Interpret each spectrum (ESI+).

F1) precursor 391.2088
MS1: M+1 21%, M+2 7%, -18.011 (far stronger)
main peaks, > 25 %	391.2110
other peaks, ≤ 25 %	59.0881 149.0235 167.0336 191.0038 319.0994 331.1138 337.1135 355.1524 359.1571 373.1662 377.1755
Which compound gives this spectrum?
Best ion formula, uncertain: C20H32NaO6+. A better scan would help confirm this. Retention 621 s. CE 32.

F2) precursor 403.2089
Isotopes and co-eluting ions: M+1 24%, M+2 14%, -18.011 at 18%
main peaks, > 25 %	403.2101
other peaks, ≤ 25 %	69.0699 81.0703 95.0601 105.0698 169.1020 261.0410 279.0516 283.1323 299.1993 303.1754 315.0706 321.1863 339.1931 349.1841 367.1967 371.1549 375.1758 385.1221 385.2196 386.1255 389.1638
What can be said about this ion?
Best ion formula, uncertain: C21H32NaO6+. A better scan would help confirm this. Retention 618 s. CE 32.

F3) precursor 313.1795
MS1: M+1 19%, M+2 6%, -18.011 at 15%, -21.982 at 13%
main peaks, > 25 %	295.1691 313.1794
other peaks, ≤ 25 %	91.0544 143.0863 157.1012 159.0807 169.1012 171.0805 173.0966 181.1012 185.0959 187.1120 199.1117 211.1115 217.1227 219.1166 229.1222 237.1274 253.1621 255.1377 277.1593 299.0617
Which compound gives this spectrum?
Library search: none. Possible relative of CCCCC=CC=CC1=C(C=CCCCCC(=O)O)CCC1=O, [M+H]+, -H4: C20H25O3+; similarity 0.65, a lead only. Formula: undetermined. Losses from the precursor: H2O to 295.1691, 2 H2O to 277.1593. Fragments with one fitting formula: 169.1012 C13H13+, 157.1012 C12H13+, 91.0544 C7H7+. Often a marker: 91.0544 (benzyl or tropylium); isomers are possible. Retention 617 s. CE 32.

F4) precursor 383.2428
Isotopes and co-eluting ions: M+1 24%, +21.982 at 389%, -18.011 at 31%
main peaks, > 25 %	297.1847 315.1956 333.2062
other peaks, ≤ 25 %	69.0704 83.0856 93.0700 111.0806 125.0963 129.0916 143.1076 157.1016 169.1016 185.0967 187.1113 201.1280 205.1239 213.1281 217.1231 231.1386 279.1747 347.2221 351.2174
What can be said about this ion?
C21H35O6+; most likely C21H34O6 as [M+H]+. No structure assigned. Confidence 0.81. Retention 619 s. CE 32.
Peak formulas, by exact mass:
  69.0704: C5H9+
  83.0856: C6H11+
  93.0700: C7H9+
  111.0806: C7H11O+
  125.0963: C8H13O+
  129.0916: C7H13O2+
  143.1076: C8H15O2+
  157.1016: C12H13+
  169.1016: C13H13+
  185.0967: C13H13O+
  187.1113: C13H15O+
  201.1280: C14H17O+
  279.1747: C20H23O+
  297.1847: C20H25O2+ (loss of CH10O4)
  315.1956: C20H27O3+ (loss of CH8O3)
  333.2062: C20H29O4+ (loss of CH6O2)
  347.2221: C21H31O4+ (loss of 2 H2O)
  351.2174: C20H31O5+ (loss of CH4O)

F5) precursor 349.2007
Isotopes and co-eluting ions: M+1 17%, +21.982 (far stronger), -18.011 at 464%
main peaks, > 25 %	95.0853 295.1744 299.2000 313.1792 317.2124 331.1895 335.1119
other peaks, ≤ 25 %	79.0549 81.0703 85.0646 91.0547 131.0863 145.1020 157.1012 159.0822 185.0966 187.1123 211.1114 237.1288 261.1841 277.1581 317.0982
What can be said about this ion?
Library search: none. Formula: undetermined. Losses from the precursor: H2O to 331.1895, 2 H2O to 313.1792. Fragments with one fitting formula: 157.1012 C12H13+, 95.0853 C7H11+, 91.0547 C7H7+, 85.0646 C5H9O+, 81.0703 C6H9+, 79.0549 C6H7+. Often a marker: 91.0547 (benzyl or tropylium); isomers are possible. Retention 618 s. CE 32.

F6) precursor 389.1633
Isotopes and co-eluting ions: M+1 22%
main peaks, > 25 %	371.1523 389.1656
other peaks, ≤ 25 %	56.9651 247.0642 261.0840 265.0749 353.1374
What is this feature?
Reads as metal adduct ion. Confidence 0.52. Retention 617 s. CE 32.

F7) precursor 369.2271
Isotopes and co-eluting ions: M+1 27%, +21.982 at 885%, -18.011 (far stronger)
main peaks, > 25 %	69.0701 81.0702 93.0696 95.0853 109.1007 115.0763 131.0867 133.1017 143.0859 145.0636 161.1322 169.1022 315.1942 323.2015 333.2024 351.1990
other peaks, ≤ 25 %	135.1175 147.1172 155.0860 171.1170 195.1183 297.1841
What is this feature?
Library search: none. Formula: undetermined. Fragments with one fitting formula: 161.1322 C12H17+, 155.0860 C12H11+, 147.1172 C11H15+, 143.0859 C11H11+, 135.1175 C10H15+, 133.1017 C10H13+, 109.1007 C8H13+, 95.0853 C7H11+, 93.0696 C7H9+, 81.0702 C6H9+, 69.0701 C5H9+. Retention 621 s. CE 32.

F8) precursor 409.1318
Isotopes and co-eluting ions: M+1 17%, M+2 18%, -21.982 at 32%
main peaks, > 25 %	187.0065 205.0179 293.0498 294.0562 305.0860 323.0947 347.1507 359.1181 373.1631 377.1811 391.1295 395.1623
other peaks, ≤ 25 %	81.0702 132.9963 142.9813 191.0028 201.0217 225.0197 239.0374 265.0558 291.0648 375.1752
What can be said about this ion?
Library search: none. Formula: undetermined. Fragments with one fitting formula: 81.0702 C6H9+. Retention 619 s. CE 32.

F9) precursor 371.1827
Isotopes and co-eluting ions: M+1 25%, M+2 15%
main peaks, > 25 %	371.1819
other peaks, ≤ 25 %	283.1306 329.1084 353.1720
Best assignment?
Best ion formula, uncertain: C20H28NaO5+. Confidence 0.85. Retention 621 s. CE 32.
Peak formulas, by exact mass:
  283.1306: C16H20NaO3+ (loss of C4H8O2)
  353.1720: C20H26NaO4+ (loss of H2O)
  371.1819: C20H28NaO5+ precursor
Structure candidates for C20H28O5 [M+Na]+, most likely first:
  Isocohumulone, CC(C)=CCC(=O)C1(O)C(O)=C(C(=O)C(C)C)C(=O)C1CC=C(C)C 13%
  Elisapterosin A, CC1CC2C3C(C)(C)OC4(O)C(=O)C5(O)C(C)CCC1C25C(=O)C34C 8%
  Megathyrin A, C=C1C(=O)C23C(O)C1CCC2C12COC3(O)CC1C(C)(C)CCC2O 3%
  not listed 76%

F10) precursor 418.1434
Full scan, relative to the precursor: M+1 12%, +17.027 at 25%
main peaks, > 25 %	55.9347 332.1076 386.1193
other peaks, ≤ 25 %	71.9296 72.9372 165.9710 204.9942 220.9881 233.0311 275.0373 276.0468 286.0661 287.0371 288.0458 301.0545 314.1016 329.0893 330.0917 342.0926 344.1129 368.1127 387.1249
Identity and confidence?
Reads as iron adduct ion (FeC18H33NO4Cl+). Confidence 0.77. Retention 621 s. CE 32.

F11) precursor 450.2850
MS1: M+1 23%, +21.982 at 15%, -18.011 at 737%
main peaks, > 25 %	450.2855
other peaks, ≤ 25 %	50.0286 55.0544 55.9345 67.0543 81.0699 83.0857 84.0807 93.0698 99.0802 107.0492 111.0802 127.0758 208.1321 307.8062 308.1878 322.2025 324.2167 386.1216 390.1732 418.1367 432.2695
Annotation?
Best ion formula, uncertain: C25H40NO6+. Confidence 0.87. Retention 619 s. CE 32.
Peak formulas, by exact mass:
  55.0544: C4H7+
  67.0543: C5H7+
  81.0699: C6H9+
  83.0857: C6H11+
  84.0807: C5H10N+
  93.0698: C7H9+
  99.0802: C6H11O+
  107.0492: C7H7O+
  111.0802: C7H11O+
  127.0758: C7H11O2+
  322.2025: C18H28NO4+
  324.2167: C18H30NO4+
  450.2855: C25H40NO6+ precursor

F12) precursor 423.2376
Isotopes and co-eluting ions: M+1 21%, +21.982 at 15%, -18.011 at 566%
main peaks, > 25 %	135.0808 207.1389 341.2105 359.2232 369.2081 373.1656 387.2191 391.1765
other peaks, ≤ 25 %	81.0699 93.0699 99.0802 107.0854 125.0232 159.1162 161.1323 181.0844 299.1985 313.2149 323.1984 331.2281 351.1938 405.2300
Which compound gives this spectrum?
Composition C23H35O7+; not identified further. A better scan would help confirm this. Confidence 0.96. Retention 617 s. CE 32.
Peak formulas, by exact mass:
  81.0699: C6H9+
  93.0699: C7H9+
  99.0802: C6H11O+
  107.0854: C8H11+
  125.0232: C6H5O3+
  135.0808: C9H11O+
  159.1162: C12H15+
  161.1323: C12H17+
  207.1389: C13H19O2+
  331.2281: C21H31O3+ (loss of C2H4O4)
  341.2105: C22H29O3+ (loss of CH6O4)
  359.2232: C22H31O4+ (loss of CH2O2 + H2O)

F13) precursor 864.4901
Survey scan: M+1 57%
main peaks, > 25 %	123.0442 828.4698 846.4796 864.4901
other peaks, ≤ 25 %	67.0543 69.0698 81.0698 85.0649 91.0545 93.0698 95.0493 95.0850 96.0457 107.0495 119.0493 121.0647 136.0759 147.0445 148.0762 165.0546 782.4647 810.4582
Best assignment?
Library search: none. Formula: undetermined. Losses from the precursor: H2O to 846.4796, 2 H2O to 828.4698, 3 H2O to 810.4582. Fragments with one fitting formula: 136.0759 C8H10NO+, 123.0442 C7H7O2+, 121.0647 C8H9O+, 107.0495 C7H7O+, 95.0493 C6H7O+, 93.0698 C7H9+, 91.0545 C7H7+, 81.0698 C6H9+. Often a marker: 136.0759 (tyrosine immonium); isomers are possible. Retention 620 s. CE 32.

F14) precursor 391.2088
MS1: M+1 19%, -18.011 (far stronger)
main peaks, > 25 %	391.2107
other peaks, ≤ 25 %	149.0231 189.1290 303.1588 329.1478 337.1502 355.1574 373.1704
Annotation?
Composition C20H32NaO6+; not identified further. A better scan would help confirm this. Retention 617 s. CE 32.

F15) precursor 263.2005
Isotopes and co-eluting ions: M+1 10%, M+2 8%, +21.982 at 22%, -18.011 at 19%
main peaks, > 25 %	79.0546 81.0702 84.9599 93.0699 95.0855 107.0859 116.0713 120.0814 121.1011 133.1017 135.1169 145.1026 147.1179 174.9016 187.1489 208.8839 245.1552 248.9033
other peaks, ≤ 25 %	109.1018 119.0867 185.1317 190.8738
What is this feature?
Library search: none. Formula: undetermined. Fragments with one fitting formula: 135.1169 C10H15+, 133.1017 C10H13+, 121.1011 C9H13+, 109.1018 C8H13+, 107.0859 C8H11+, 95.0855 C7H11+, 93.0699 C7H9+, 81.0702 C6H9+, 79.0546 C6H7+. Retention 620 s. CE 32.

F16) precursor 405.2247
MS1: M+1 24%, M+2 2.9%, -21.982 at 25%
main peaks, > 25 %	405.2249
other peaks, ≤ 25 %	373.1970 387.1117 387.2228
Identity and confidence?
Best ion formula, uncertain: C21H34NaO6+. Retention 620 s. CE 32.

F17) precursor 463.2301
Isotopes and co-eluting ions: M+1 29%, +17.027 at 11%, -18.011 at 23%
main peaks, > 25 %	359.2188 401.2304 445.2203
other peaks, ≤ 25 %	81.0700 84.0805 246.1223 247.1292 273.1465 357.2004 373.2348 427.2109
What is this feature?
C23H36NaO8+; most likely C23H36O8 as [M+Na]+. No structure assigned. A better scan would help confirm this. Confidence 0.72. Retention 618 s. CE 32.
Peak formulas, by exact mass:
  81.0700: C6H9+
  273.1465: C15H22NaO3+
  359.2188: C20H32NaO4+
  401.2304: C22H34NaO5+ (loss of CH2O3)
  445.2203: C23H34NaO7+ (loss of H2O)

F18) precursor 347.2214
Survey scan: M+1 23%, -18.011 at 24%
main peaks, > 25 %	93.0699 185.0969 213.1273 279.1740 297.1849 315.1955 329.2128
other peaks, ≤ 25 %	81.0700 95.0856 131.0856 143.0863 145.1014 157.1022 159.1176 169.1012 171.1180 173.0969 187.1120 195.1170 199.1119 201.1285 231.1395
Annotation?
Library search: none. Formula: undetermined. Losses from the precursor: CH4O to 315.1955. Fragments with one fitting formula: 169.1012 C13H13+, 145.1014 C11H13+, 131.0856 C10H11+, 95.0856 C7H11+, 93.0699 C7H9+, 81.0700 C6H9+. Retention 620 s. CE 32.

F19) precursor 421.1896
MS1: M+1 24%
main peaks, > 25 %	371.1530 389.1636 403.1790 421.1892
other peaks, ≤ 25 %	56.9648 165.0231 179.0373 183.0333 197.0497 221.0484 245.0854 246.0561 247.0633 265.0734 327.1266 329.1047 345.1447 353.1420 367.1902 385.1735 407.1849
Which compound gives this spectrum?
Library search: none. Candidate ion formulas, none certain: C21H30N2O5P+ (77% of fragment height). Losses from the precursor: H2O to 403.1790, CH4O to 389.1636. Retention 621 s. CE 32.

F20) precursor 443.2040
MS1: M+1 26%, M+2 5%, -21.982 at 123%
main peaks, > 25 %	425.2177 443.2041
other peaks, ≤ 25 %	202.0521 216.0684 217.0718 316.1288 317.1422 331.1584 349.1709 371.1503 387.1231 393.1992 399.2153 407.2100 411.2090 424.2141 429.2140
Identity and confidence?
Best ion formula, uncertain: C23H32NaO7+. A better scan would help confirm this. Retention 620 s. CE 32.

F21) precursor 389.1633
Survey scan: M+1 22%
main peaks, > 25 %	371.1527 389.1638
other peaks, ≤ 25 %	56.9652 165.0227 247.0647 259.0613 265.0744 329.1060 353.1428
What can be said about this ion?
Reads as metal adduct ion. Confidence 0.52. Retention 621 s. CE 32.

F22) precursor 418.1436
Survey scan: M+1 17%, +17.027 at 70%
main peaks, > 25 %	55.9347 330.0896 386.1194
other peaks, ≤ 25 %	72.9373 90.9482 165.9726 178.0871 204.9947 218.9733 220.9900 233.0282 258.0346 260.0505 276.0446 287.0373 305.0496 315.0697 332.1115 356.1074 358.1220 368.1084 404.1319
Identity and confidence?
Reads as iron adduct ion (FeC18H33NO4Cl+). Confidence 0.77. Retention 618 s. CE 32.

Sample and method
Organism or sample type: Homo sapiens
Mass spectrometer: Thermo Q Exactive HF-X Orbitrap
Preparation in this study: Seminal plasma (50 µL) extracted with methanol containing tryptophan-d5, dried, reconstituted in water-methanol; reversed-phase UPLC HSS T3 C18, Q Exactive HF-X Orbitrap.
Run details: material: seminal plasma; clinical group: low semen quality; birth outcome: Not-live birth; chromatography: Reversed phase; Acquity UPLC HSS T3 C18 (100 x 2.1mm, 1.8um); seminal quality: LSQ
Title: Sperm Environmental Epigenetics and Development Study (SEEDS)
